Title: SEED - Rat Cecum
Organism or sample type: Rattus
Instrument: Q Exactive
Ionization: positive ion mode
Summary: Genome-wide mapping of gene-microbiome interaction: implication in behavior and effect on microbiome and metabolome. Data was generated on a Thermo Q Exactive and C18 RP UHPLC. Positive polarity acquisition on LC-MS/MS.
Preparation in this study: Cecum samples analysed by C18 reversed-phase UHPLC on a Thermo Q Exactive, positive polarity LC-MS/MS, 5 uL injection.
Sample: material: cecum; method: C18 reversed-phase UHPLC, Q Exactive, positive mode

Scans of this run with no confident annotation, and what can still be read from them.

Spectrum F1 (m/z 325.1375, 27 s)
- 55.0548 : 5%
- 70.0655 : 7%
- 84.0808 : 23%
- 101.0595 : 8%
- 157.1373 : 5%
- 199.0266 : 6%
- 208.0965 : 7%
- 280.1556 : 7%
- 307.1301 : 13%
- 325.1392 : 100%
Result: Best ion formula, uncertain: C15H21N2O6+.

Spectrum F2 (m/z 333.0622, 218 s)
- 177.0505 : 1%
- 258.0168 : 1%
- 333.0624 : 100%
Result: Likely Sulfadimethoxine, COc1cc(NS(=O)(=O)c2ccc(N)cc2)nc(OC)n1 (C12H14N4O4S, [M+Na]+). This ion alone may not settle the call.

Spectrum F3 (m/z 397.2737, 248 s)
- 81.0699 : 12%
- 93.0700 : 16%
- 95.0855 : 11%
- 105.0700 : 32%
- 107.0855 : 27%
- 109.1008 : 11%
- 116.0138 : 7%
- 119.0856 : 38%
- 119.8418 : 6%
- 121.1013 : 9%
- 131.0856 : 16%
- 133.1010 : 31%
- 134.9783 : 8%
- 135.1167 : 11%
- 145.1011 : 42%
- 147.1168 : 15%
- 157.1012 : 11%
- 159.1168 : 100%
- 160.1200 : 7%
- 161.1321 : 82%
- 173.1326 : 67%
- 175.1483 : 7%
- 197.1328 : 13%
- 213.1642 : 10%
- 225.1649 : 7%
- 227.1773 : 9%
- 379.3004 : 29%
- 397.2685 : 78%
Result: Small ions: 173.1326 C13H17+, 161.1321 C12H17+, 159.1168 C12H15+. Tentative formulas, best first: C26H37O3+ 0.89. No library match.

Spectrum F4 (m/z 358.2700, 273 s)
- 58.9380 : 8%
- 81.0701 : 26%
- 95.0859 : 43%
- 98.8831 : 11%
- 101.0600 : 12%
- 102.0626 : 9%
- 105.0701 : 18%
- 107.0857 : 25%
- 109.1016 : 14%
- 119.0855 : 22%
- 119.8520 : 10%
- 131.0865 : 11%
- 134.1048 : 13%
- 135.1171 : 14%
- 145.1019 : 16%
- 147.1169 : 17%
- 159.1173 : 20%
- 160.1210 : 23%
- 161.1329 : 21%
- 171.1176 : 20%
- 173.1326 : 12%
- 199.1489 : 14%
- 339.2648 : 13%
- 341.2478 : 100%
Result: Best ion formula, uncertain: C18H36N3O4+. This spectrum alone may not be enough to confirm it.
Possible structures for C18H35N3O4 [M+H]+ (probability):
Leu-leu-leu, CC(C)CC(N)C(=O)NC(CC(C)C)C(=O)NC(CC(C)C)C(=O)O 0.08
Leu-Leu-Ile, CCC(C)C(NC(=O)C(CC(C)C)NC(=O)C(N)CC(C)C)C(=O)O 0.03
Ile-Ile-Ile, CCC(C)C(N)C(=O)NC(C(=O)NC(C(=O)O)C(C)CC)C(C)CC 0.03
something else 0.86
